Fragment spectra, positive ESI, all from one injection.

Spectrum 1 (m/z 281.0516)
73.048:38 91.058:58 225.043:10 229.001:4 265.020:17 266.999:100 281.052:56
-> Reads as siloxane background ion. (p = 0.95). Retention time: 962 s.

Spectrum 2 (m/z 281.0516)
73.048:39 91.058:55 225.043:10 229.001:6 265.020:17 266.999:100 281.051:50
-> Reads as siloxane background ion. (p = 0.95). Retention time: 967 s.

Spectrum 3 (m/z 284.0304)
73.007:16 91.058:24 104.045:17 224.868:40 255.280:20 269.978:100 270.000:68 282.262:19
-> Reads as inorganic or metal-containing ion. A better scan would help confirm this. (p = 0.58). Retention time: 967 s.

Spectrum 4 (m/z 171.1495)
55.055:10[C4H7+] 72.045:88[C3H6NO+ (loss of C6H13N)] 83.086:24[C6H11+ (loss of C3H8N2O)] 89.072:100[C3H9N2O+ (loss of C6H10)] 147.969:6 165.980:4 171.150:91[precursor]
-> Ion C9H19N2O+, likely [M+H]+ of C9H18N2O; structure open. (p = 0.90). Retention time: 972 s.
Candidates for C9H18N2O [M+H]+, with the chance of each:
- 3-Cyclohexyl-1,1-dimethylurea, CN(C)C(=O)NC1CCCCC1 (0.28)
- other (0.72)

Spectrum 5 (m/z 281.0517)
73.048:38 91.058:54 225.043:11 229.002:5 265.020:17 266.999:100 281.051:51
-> Reads as siloxane background ion. (p = 0.95). Retention time: 973 s.

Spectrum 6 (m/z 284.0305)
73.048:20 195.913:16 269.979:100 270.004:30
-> Reads as inorganic or metal-containing ion. A better scan would help confirm this. (p = 0.69). Retention time: 973 s.

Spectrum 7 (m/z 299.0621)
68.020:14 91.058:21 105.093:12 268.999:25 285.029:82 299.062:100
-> Best ion formula, uncertain: C12H16N2O3PS+. Some main peaks are unassigned, so the spectrum may be mixed. Retention time: 975 s.

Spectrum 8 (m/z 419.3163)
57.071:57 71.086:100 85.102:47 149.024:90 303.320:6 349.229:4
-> Small ions: 149.024 C8H5O3+, 85.102 C6H13+. Often a marker: 149.024 (phthalate); isomers are possible. Retention time: 976 s.

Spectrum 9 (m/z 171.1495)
55.055:10[C4H7+] 72.045:99[C3H6NO+ (loss of C6H13N)] 83.086:25[C6H11+ (loss of C3H8N2O)] 89.072:100[C3H9N2O+ (loss of C6H10)] 147.969:7 171.150:89[precursor]
-> Ion C9H19N2O+, likely [M+H]+ of C9H18N2O; structure open. (p = 0.90). Retention time: 977 s.
Candidates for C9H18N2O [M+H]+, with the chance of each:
- 3-Cyclohexyl-1,1-dimethylurea, CN(C)C(=O)NC1CCCCC1 (0.28)
- other (0.72)

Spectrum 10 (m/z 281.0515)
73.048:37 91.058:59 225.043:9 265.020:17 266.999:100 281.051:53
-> Reads as siloxane background ion. (p = 0.95). Retention time: 983 s.

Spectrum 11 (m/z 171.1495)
55.055:10[C4H7+] 72.045:82[C3H6NO+ (loss of C6H13N)] 83.086:25[C6H11+ (loss of C3H8N2O)] 89.072:100[C3H9N2O+ (loss of C6H10)] 147.969:7 171.150:79[precursor]
-> Ion C9H19N2O+, likely [M+H]+ of C9H18N2O; structure open. (p = 0.90). Retention time: 983 s.
Candidates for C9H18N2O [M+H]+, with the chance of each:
- 3-Cyclohexyl-1,1-dimethylurea, CN(C)C(=O)NC1CCCCC1 (0.28)
- other (0.72)

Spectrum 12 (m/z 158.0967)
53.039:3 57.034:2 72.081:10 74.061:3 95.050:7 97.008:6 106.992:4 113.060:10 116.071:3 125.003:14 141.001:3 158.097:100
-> Best ion formula, uncertain: C11H12N+. May be an in-source fragment. Retention time: 983 s.

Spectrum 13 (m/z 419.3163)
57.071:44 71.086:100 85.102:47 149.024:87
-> Candidate ion formulas, none certain: C26H43O4+ (76% of fragment height). Top candidate: [M+H]+ of C26H42O4. If C26H43O4+: main product ions: 149.024 C8H5O3+, 85.102 C6H13+, 71.086 C5H11+, 57.071 C4H9+. Retention time: 987 s.

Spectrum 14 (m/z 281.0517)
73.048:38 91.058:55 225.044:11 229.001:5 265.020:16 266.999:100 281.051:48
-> Reads as siloxane background ion. (p = 0.95). Retention time: 988 s.

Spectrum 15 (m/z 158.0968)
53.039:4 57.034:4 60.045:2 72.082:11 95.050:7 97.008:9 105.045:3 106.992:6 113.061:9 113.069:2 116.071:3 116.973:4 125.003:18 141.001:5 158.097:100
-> Best ion formula, uncertain: C11H12N+. May be an in-source fragment. Retention time: 989 s.

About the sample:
Instrument: Q Exactive HF
Run type: pooled QC
Project: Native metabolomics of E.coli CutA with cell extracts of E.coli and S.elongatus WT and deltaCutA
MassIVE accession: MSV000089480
